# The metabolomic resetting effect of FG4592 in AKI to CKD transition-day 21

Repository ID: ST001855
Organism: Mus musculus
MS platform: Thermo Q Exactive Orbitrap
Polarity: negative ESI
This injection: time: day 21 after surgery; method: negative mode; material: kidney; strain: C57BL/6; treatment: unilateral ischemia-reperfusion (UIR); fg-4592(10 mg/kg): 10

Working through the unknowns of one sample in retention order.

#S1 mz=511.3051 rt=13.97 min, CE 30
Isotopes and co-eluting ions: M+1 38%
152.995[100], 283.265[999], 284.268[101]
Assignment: A weak lead: LPG 18:0, C24H49O9P, [M-H]-.
Annotated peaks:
- 152.995: C3H6O5P-
- 283.265: C18H35O2-

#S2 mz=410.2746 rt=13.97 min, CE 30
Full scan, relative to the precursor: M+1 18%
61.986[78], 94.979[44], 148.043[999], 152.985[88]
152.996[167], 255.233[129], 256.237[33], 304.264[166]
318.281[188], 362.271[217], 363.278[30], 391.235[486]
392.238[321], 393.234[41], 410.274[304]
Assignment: A weak lead: FA 18:2 amide of methionine, C23H41NO3S, [M-H]-.
Annotated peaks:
- 94.979: CH3O3S-
- 148.043: C5H10NO2S-
- 255.233: C16H31O2-
- 410.274: C23H40NO3S- precursor

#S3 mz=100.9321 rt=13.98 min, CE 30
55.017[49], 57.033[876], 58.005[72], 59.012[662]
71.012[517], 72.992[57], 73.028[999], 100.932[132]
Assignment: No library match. Formula: undetermined. The spectrum may be mixed.

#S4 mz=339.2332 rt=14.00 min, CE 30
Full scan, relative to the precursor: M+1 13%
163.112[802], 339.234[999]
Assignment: [M-H]- of C23H32O2; a weak lead is 2,2`-Methylenebis(6-tert-butyl-p-cresol), Cc1cc(Cc2cc(C)cc(C(C)(C)C)c2O)c(O)c(C(C)(C)C)c1 or something close to it.
Annotated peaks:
- 163.112: C11H15O-
Structure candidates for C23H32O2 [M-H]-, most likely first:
- 2,2`-Methylenebis(6-tert-butyl-p-cresol), Cc1cc(Cc2cc(C)cc(C(C)(C)C)c2O)c(O)c(C(C)(C)C)c1, p=0.48
- not listed, p=0.52

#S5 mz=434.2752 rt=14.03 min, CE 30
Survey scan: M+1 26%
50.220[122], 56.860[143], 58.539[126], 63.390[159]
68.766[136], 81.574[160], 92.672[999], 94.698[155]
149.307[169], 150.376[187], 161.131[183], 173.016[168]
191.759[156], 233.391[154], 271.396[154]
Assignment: Ion formula C25H40NO3S-; adduct and structure open. A better scan would help confirm this. Some main peaks are unassigned, so the spectrum may be mixed.

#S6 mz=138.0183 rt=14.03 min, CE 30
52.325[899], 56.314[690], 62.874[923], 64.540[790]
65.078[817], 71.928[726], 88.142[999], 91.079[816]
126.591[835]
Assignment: Ion formula probably C6H4NO3-. Some main peaks are unassigned, so the spectrum may be mixed. The spectrum may be mixed.

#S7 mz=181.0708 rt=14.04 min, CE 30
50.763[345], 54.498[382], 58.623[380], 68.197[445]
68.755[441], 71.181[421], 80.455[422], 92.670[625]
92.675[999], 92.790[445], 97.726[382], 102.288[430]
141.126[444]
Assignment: Ion formula C6H13O6-; adduct and structure open. A better scan would help confirm this. Some main peaks are unassigned, so the spectrum may be mixed.

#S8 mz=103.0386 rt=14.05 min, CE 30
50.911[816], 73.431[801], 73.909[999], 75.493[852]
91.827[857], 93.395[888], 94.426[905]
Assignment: Ion formula C4H7O3-; adduct and structure open. A better scan would help confirm this. Some main peaks are unassigned, so the spectrum may be mixed.
